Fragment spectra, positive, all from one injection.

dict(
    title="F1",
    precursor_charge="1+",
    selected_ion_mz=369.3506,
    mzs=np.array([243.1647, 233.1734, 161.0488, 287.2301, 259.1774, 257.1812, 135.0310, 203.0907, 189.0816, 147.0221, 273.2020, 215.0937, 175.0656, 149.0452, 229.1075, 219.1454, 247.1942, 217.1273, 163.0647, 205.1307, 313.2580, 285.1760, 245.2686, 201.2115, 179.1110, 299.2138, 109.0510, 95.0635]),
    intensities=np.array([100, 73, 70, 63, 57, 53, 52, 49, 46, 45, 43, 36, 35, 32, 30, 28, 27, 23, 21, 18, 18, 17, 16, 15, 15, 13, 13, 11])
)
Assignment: Composition C27H45+; not identified further. A better scan would help confirm this. Some main peaks are unassigned, so the spectrum may be mixed. Retention time: 28.9 min.

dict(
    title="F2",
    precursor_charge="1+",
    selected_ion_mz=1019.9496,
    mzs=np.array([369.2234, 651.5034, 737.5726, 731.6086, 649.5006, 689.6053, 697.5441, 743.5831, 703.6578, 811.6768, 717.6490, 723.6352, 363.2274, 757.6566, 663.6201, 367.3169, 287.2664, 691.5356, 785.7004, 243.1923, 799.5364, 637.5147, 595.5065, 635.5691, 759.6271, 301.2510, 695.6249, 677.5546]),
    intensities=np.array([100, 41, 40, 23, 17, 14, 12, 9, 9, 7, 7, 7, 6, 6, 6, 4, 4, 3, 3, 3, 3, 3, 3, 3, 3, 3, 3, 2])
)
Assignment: Ion formula probably C72H123O2+. A better scan would help confirm this. Some main peaks are unassigned, so the spectrum may be mixed. Retention time: 28.9 min.

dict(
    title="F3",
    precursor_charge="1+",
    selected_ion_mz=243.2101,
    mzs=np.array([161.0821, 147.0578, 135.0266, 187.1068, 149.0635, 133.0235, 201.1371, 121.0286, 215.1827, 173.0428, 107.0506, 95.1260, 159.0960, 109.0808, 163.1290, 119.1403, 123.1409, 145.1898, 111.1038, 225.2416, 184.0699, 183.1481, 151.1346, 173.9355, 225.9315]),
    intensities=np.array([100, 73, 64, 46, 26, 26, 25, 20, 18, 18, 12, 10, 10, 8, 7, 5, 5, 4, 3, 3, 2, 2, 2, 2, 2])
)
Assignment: Composition C18H27+; not identified further. A better scan would help confirm this. Some main peaks are unassigned, so the spectrum may be mixed. Retention time: 29.0 min.

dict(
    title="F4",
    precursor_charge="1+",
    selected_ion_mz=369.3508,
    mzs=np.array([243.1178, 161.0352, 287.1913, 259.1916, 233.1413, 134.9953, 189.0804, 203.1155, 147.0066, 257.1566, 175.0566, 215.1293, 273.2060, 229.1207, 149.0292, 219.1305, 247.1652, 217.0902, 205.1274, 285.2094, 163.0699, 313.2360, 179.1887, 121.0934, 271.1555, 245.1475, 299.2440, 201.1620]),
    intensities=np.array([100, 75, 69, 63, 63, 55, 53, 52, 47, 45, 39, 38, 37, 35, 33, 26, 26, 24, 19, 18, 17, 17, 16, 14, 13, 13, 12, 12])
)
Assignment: Composition C27H45+; not identified further. A better scan would help confirm this. Some main peaks are unassigned, so the spectrum may be mixed. Retention time: 29.0 min.

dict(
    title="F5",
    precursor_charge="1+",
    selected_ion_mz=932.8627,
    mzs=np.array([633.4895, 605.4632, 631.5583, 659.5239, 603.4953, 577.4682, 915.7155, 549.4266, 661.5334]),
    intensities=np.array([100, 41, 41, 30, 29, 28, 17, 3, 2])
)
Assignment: Composition C59H114NO6+; not identified further. Some main peaks are unassigned, so the spectrum may be mixed. Retention time: 29.1 min.

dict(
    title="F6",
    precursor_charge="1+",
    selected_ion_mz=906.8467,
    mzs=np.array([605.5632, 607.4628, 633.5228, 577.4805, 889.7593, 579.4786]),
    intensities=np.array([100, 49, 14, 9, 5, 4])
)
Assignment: Ion formula probably C57H112NO6+. Retention time: 29.1 min.

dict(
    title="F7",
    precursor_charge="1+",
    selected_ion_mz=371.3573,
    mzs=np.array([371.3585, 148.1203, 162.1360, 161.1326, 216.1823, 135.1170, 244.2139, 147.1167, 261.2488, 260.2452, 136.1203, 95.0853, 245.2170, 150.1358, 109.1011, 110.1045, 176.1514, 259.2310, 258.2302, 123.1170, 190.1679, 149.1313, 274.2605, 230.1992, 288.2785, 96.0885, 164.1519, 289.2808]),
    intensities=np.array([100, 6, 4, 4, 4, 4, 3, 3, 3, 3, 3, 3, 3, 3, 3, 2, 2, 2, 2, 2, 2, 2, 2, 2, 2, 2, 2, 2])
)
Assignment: Low-mass fragments fit 161.1326 C12H17+, 147.1167 C11H15+, 135.1170 C10H15+, 123.1170 C9H15+, 109.1011 C8H13+, 95.0853 C7H11+. No formula scored well. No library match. Retention time: 29.1 min.

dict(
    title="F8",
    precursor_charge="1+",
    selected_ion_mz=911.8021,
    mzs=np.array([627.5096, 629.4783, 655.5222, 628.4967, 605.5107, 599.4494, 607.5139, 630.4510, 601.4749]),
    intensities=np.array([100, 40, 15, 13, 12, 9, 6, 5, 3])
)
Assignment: Composition C57H108NaO6+; not identified further. This ion alone may not settle the call. Retention time: 29.1 min.

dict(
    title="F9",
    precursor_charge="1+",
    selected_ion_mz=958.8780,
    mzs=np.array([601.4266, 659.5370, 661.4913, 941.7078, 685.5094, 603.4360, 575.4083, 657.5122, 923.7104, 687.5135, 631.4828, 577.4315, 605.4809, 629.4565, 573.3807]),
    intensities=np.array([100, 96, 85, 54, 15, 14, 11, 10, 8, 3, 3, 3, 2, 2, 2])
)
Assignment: Ion formula probably C61H116NO6+. Some main peaks are unassigned, so the spectrum may be mixed. Retention time: 29.2 min.

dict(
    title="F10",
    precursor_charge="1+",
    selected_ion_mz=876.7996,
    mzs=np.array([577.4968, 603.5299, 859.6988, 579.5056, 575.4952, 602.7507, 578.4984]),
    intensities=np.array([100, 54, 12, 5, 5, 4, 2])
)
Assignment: Ion formula probably C55H106NO6+. A better scan would help confirm this. Some main peaks are unassigned, so the spectrum may be mixed. Retention time: 29.2 min.

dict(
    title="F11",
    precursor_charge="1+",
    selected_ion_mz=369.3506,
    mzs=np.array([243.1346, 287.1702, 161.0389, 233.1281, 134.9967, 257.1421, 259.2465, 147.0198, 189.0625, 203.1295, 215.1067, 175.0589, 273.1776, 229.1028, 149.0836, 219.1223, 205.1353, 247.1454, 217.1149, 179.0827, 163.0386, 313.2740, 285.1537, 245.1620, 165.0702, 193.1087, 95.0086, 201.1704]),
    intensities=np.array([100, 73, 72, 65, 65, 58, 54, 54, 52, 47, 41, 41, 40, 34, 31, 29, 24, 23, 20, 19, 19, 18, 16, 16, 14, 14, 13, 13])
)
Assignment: Composition C27H45+; not identified further. A better scan would help confirm this. Some main peaks are unassigned, so the spectrum may be mixed. Retention time: 29.2 min.

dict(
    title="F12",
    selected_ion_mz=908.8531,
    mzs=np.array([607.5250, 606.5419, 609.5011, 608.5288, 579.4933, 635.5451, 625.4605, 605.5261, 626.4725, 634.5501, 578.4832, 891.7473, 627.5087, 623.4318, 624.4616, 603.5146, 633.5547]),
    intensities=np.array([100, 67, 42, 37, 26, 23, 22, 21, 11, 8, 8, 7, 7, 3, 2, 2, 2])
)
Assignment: Ion formula probably C57H112NO6+. What was isolated is the M+2 isotope of that ion. Retention time: 29.3 min.

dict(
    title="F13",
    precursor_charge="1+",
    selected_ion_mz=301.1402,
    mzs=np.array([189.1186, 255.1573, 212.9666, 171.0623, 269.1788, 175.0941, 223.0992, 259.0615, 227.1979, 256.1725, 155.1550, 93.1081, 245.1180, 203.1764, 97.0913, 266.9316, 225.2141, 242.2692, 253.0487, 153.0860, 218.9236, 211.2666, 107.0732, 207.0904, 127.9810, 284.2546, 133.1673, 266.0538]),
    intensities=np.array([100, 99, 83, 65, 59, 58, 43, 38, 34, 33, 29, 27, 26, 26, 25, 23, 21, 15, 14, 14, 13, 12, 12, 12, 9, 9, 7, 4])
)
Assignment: Ion formula probably C16H22NaO4+. A better scan would help confirm this. Retention time: 29.3 min.

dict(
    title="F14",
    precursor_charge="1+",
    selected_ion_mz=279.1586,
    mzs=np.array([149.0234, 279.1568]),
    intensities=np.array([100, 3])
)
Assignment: C16H23O4+; most likely C16H22O4 as [M+H]+. No structure assigned. Retention time: 29.3 min.
Chance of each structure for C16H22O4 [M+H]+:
  Dibutyl phthalate, CCCCOC(=O)c1ccccc1C(=O)OCCCC 0.27
  Diisobutyl phthalate, CC(C)COC(=O)c1ccccc1C(=O)OCC(C)C 0.06
  Octyl hydrogen phthalate, CCCCCCCCOC(=O)c1ccccc1C(=O)O 0.05
  none of these 0.62
Assigned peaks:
  m/z 149.0234 C8H5O3+ loss of C8H18O
  m/z 279.1568 C16H23O4+ precursor

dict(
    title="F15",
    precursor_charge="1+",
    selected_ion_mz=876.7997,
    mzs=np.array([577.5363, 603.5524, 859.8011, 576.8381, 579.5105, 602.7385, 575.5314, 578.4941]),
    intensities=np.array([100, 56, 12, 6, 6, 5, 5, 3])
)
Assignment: Ion formula probably C55H106NO6+. A better scan would help confirm this. Retention time: 29.4 min.

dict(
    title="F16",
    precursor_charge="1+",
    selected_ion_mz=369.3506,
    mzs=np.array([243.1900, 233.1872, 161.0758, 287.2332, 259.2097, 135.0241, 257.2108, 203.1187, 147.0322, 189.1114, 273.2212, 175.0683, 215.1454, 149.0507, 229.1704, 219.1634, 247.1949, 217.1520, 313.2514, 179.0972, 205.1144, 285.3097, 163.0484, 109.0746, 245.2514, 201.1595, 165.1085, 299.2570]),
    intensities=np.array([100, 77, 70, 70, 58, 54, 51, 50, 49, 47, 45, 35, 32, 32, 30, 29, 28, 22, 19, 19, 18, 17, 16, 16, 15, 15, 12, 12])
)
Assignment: Composition C27H45+; not identified further. A better scan would help confirm this. Some main peaks are unassigned, so the spectrum may be mixed. Retention time: 29.4 min.

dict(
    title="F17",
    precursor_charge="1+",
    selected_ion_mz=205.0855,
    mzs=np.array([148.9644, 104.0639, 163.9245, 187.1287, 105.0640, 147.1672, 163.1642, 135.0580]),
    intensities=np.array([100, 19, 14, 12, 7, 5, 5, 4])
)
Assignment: Ion formula probably C12H13O3+. A better scan would help confirm this. Some main peaks are unassigned, so the spectrum may be mixed. Retention time: 29.5 min.

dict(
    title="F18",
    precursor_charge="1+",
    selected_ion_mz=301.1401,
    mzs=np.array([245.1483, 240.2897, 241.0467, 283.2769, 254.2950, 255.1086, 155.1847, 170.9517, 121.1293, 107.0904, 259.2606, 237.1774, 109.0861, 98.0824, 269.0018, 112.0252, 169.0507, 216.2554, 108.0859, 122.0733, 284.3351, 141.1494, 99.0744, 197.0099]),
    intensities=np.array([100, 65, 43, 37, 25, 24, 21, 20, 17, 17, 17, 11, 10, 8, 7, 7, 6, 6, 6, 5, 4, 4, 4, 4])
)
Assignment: Ion formula probably C16H22NaO4+. A better scan would help confirm this. Retention time: 29.5 min.

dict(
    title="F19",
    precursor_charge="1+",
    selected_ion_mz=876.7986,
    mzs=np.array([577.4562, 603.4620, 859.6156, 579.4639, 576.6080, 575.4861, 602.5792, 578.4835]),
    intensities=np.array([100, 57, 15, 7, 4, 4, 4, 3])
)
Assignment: Ion formula probably C55H106NO6+. A better scan would help confirm this. Some main peaks are unassigned, so the spectrum may be mixed. Retention time: 29.6 min.

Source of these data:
Acquired on: LTQ Velos ETD
Sample: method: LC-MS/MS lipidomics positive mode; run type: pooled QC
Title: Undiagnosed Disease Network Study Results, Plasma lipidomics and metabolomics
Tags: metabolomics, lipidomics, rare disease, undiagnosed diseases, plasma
